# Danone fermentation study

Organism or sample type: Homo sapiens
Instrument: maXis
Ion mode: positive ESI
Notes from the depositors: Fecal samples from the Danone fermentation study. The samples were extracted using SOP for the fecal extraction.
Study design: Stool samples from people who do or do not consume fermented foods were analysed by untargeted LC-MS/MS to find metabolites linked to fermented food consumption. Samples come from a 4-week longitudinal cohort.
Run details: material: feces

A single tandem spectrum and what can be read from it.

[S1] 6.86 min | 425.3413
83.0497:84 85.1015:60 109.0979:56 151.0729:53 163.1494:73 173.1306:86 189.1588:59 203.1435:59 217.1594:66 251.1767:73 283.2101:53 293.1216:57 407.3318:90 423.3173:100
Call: Best ion formula, uncertain: C29H45O2+. Some main peaks are unassigned, so the spectrum may be mixed.
